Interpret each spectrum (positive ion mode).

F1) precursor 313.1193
strong (>30%): 313.1158 [precursor]
medium (5-30%): 81.0696 [C6H9+] 95.0488 [C6H7O+] 99.0449 [C5H7O2+] 111.0442 [C6H7O2+] 120.0798 [C8H10N+] 160.0766 [C10H10NO+] 165.0551 [C9H9O3+] 209.1177 [C12H17O3+] 215.1268 [C12H18NNaO+•] 240.1037 [C15H14NO2+ (loss of H4NNaO2)] 255.1574 287.0708 297.1235
-> Tentatively COC(=O)C(Cc1c[nH]c2ccc(OC)cc12)NC(C)=O or a related isomer (C15H18N2O4, [M+Na]+). Class: Carboxylic acids and derivatives. This ion alone may not settle the call. RT 1413 s.

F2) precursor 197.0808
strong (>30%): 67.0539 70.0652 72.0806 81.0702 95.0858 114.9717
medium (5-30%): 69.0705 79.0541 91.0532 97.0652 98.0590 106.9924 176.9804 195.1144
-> Fragments with one fitting formula: 95.0858 C7H11+, 81.0702 C6H9+, 79.0541 C6H7+, 69.0705 C5H9+, 67.0539 C5H7+. RT 1434 s.

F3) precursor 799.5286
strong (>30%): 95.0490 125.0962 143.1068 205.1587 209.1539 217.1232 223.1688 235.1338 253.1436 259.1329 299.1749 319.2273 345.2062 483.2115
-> Unknown. RT 1383 s.

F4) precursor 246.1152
strong (>30%): 72.0805 [C4H10N+] 120.0814 [C8H10N+] 186.0912 [C12H12NO+ (loss of C2H4O2)] 188.0716 [C11H10NO2+ (loss of C3H6O)] 189.0665 190.0861 [C11H12NO2+ (loss of C3H4O)] 193.0733 [C10H11NO3+•] 214.0864 [C13H12NO2+ (loss of CH4O)] 228.1030 [C14H14NO2+ (loss of H2O)]
medium (5-30%): 70.0647 [C4H8N+] 162.0549 [C9H8NO2+ (loss of C5H8O)] 164.0714 [C9H10NO2+ (loss of C5H6O)] 171.0804 [C12H11O+ (loss of C2H5NO2)] 204.1039
-> Best ion formula, uncertain: C14H16NO3+. RT 1423 s.

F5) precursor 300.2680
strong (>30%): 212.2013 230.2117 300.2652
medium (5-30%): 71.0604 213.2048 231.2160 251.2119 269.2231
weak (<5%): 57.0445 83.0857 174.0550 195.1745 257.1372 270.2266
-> Precursor loses CH5N to 269.2231. Fragments with one fitting formula: 83.0857 C6H11+, 71.0604 C3H7N2+, 57.0445 C2H5N2+. Ranked ion formulas (unconfirmed): C16H34N3O2+ (score 0.11, explains 69%). RT 1400 s.

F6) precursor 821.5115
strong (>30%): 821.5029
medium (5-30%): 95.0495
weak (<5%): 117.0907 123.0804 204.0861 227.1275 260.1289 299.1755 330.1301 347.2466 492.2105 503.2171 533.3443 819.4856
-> No confident match or formula. RT 1426 s.

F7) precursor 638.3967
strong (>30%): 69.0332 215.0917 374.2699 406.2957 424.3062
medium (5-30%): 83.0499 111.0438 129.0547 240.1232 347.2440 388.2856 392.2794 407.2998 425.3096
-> Fragments with one fitting formula: 83.0499 C5H7O+. Ranked ion formulas (unconfirmed): C34H56NO10+ (score 0.22, explains 100%). RT 1387 s.

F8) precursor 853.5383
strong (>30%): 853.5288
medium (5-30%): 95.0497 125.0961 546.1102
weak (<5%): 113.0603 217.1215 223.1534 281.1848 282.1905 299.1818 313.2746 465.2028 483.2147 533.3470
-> Fragments with one fitting formula: 113.0603 C6H9O2+, 95.0497 C6H7O+. RT 1381 s.

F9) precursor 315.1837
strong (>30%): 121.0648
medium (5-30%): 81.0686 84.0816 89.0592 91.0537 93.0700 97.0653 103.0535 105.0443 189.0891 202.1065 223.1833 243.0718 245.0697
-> Fragments with one fitting formula: 105.0443 C6H5N2+, 93.0700 C7H9+, 91.0537 C7H7+, 89.0592 C4H9O2+, 84.0816 C5H10N+. Possible markers: 91.0537 (benzyl or tropylium), 89.0592 (polyethylene glycol unit), 84.0816 (lysine or pipecolate immonium). Ranked ion formulas (unconfirmed): C17H23N4O2+ (score 0.12, explains 65%). RT 1378 s.

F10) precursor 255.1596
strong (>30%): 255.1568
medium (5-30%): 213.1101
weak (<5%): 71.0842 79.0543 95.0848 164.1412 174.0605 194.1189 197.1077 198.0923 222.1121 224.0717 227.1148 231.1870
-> Precursor loses C3H6 to 213.1101. Fragments with one fitting formula: 79.0543 C6H7+. RT 1425 s.

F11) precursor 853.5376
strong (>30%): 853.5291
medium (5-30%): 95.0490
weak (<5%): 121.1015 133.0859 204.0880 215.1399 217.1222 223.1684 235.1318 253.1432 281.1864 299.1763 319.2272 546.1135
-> Fragments with one fitting formula: 121.1015 C9H13+. RT 1383 s.

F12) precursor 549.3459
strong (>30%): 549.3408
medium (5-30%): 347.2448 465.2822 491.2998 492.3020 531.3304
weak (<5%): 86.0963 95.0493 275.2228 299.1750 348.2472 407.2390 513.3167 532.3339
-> Precursor loses H2O to 531.3304. Fragments with one fitting formula: 86.0963 C5H12N+. Possible markers: 86.0963 (leucine or isoleucine immonium). RT 1397 s.

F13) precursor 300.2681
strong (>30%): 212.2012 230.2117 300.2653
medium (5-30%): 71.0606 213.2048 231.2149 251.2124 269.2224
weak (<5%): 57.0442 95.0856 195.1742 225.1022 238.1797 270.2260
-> Precursor loses CH5N to 269.2224. Fragments with one fitting formula: 95.0856 C7H11+, 71.0606 C3H7N2+, 57.0442 C2H5N2+. Ranked ion formulas (unconfirmed): C16H34N3O2+ (score 0.12, explains 76%). RT 1401 s.

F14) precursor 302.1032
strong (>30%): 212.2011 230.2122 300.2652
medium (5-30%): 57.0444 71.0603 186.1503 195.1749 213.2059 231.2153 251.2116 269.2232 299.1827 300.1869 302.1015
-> Fragments with one fitting formula: 71.0603 C3H7N2+, 57.0444 C2H5N2+. RT 1404 s.

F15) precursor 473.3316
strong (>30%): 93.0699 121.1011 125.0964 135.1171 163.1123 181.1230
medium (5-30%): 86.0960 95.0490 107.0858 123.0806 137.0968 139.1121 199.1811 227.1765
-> Fragments with one fitting formula: 137.0968 C9H13O+, 135.1171 C10H15+, 121.1011 C9H13+, 107.0858 C8H11+, 93.0699 C7H9+, 86.0960 C5H12N+. Possible markers: 86.0960 (leucine or isoleucine immonium). RT 1396 s.

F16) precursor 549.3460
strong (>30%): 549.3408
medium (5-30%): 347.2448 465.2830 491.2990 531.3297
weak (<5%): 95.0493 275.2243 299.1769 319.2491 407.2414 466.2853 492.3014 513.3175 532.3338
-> Precursor loses H2O to 531.3297, 2 H2O to 513.3175. RT 1398 s.

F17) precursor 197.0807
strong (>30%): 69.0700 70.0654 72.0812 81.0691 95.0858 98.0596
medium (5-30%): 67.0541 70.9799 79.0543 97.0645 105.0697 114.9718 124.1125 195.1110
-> Fragments with one fitting formula: 105.0697 C8H9+, 95.0858 C7H11+, 79.0543 C6H7+, 69.0700 C5H9+, 67.0541 C5H7+. RT 1435 s.

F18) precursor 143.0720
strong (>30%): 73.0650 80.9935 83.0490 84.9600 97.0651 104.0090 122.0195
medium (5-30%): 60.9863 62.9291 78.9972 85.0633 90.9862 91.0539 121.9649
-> Ion formula C7H11O3+; adduct and structure open. Much of the strong signal is not assigned to this ion. RT 1434 s.

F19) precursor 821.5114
strong (>30%): 821.5035 [precursor]
weak (<5%): 87.0438 [C4H7O2+] 95.0493 [C6H7O+] 113.0592 [C6H9O2+] 117.0929 153.0903 [C9H13O2+] 204.0864 217.1229 [C14H17O2+] 245.1370 [C12H21O5+] 260.1262 277.1167 299.1743 503.2180 533.3442 [C31H49O7+]
-> Best ion formula, uncertain: C45H73O13+. RT 1429 s.

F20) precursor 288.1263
strong (>30%): 162.0552 [C9H8NO2+] 189.1027 190.0865 [C11H12NO2+ (loss of C5H6O2)] 232.0972 [C13H14NO3+ (loss of C3H4O)]
medium (5-30%): 160.0763 [C10H10NO+] 186.0916 [C12H12NO+] 199.0870 200.0712 [C12H10NO2+ (loss of C4H8O2)] 204.0653 [C11H10NO3+ (loss of C5H8O)] 214.0870 [C13H12NO2+ (loss of C3H6O2)] 217.0972 218.1180 [C13H16NO2+ (loss of C3H2O2)] 228.1023 [C14H14NO2+ (loss of C2H4O2)] 231.1133
-> Best ion formula, uncertain: C16H18NO4+. RT 1423 s.

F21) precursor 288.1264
strong (>30%): 189.1025 190.0865 [C11H12NO2+ (loss of C5H6O2)] 232.0970 [C13H14NO3+ (loss of C3H4O)]
medium (5-30%): 160.0755 [C10H10NO+] 162.0553 [C9H8NO2+] 199.0868 200.0710 [C12H10NO2+ (loss of C4H8O2)] 214.0869 [C13H12NO2+ (loss of C3H6O2)] 217.0979 231.1132
weak (<5%): 162.0917 [C10H12NO+] 186.0919 [C12H12NO+] 218.1179 [C13H16NO2+ (loss of C3H2O2)] 228.1021 [C14H14NO2+ (loss of C2H4O2)]
-> Best ion formula, uncertain: C16H18NO4+. RT 1421 s.

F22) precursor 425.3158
strong (>30%): 59.0487 [C3H7O+] 117.0913 [C6H13O2+]
medium (5-30%): 69.0697 [C5H9+] 73.0640 [C4H9O+] 81.0703 [C6H9+] 89.0598 [C4H9O2+ (*COC(C)CO)] 95.0858 [C7H11+] 97.0653 [C6H9O+] 99.0809 [C6H11O+] 115.0756 [C6H11O2+] 119.0866 [C9H11+] 189.1626 [C14H21+] 229.1237 235.1343
-> Likely PPG (7), CC(O)COC(C)COC(C)COC(C)COC(C)COC(C)COC(C)CO (C21H44O8, [M+H]+). Class: Organooxygen compounds. RT 1434 s.
Chance of each structure for C21H44O8 [M+H]+: PPG (7), CC(O)COC(C)COC(C)COC(C)COC(C)COC(C)COC(C)CO 0.75; OCCCOCCCOCCCOCCCOCCCOCCCOCCCO 0.04; none of these 0.21

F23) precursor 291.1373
strong (>30%): 189.1026 [C11H13N2O+] 190.0864 [C11H12NO2+] 232.0971 [C13H14NO3+ (loss of C2H5NO)]
medium (5-30%): 160.0758 [C10H10NO+] 190.1055 191.0900 199.0863 [C12H11N2O+ (loss of C3H8O3)] 200.0708 [C12H10NO2+ (loss of C3H9NO2)] 213.1027 [C13H13N2O+ (loss of C2H6O3)] 214.0869 [C13H12NO2+ (loss of C2H7NO2)] 217.0976 [C12H13N2O2+ (loss of C3H6O2)] 231.1134 [C13H15N2O2+ (loss of C2H4O2)] 233.1000
weak (<5%): 201.0742
-> Tentatively COC(=O)C(Cc1c[nH]c2ccc(OC)cc12)NC(C)=O or a related isomer (C15H18N2O4, [M+H]+). Class: Carboxylic acids and derivatives. RT 1413 s.
Chance of each structure for C15H18N2O4 [M+H]+: COC(=O)C(Cc1c[nH]c2ccc(OC)cc12)NC(C)=O 0.31; none of these 0.69

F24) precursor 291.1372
strong (>30%): 189.1025 [C11H13N2O+] 190.0865 [C11H12NO2+] 232.0972 [C13H14NO3+ (loss of C2H5NO)]
medium (5-30%): 160.0759 [C10H10NO+] 190.1057 191.0902 199.0869 [C12H11N2O+ (loss of C3H8O3)] 200.0710 [C12H10NO2+ (loss of C3H9NO2)] 214.0863 [C13H12NO2+ (loss of C2H7NO2)] 217.0974 [C12H13N2O2+ (loss of C3H6O2)] 231.1130 [C13H15N2O2+ (loss of C2H4O2)] 233.1005
weak (<5%): 185.0474 201.0739
-> Tentatively COC(=O)C(Cc1c[nH]c2ccc(OC)cc12)NC(C)=O or a related isomer (C15H18N2O4, [M+H]+). Class: Carboxylic acids and derivatives. RT 1414 s.
Chance of each structure for C15H18N2O4 [M+H]+: COC(=O)C(Cc1c[nH]c2ccc(OC)cc12)NC(C)=O 0.31; none of these 0.69

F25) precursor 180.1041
strong (>30%): 93.0699 [C7H9+ (loss of C3H5NO2)] 120.0806 [C8H10N+ (loss of C2H4O2)] 138.0911 [C8H12NO+ (loss of C2H2O)]
medium (5-30%): 79.0543 [C6H7+] 80.0498 [C5H6N+] 91.0546 [C7H7+ (loss of C3H7NO2)] 97.9691 103.0538 [C8H7+ (loss of C2H7NO2)] 118.0656 [C8H8N+ (loss of C2H6O2)] 121.0828 139.0951 166.0864 [C9H12NO2+ (loss of CH2)]
weak (<5%): 56.9641 121.0651 [C8H9O+ (loss of C2H5NO)]
-> C10H14NO2+; most likely C10H13NO2 as [M+H]+. No structure assigned. RT 1393 s.

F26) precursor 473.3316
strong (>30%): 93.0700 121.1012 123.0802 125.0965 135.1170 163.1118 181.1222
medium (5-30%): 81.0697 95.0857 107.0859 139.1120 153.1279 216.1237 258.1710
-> Fragments with one fitting formula: 153.1279 C10H17O+, 135.1170 C10H15+, 121.1012 C9H13+, 107.0859 C8H11+, 95.0857 C7H11+, 93.0700 C7H9+, 81.0697 C6H9+. RT 1398 s.

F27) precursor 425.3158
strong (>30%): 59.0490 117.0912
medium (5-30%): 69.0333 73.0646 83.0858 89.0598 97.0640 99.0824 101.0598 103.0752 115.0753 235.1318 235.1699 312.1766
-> Fragments with one fitting formula: 89.0598 C4H9O2+, 83.0858 C6H11+, 59.0490 C3H7O+. RT 1431 s.

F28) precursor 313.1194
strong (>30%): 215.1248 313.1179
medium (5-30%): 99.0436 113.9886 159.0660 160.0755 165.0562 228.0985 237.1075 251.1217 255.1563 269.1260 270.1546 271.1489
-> Ion formula C15H18N2NaO4+; adduct and structure open. This ion alone may not settle the call. RT 1412 s.

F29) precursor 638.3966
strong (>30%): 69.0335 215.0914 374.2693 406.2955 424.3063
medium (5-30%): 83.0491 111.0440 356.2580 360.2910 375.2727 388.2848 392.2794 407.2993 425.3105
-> Ranked ion formulas (unconfirmed): C34H56NO10+ (score 0.22, explains 100%). RT 1389 s.

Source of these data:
Source: Nocardia
Mass spectrometer: maXis
Preparation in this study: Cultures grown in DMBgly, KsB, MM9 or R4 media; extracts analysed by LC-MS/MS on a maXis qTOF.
Medium: MM9
Strain: IFM0406
Dataset: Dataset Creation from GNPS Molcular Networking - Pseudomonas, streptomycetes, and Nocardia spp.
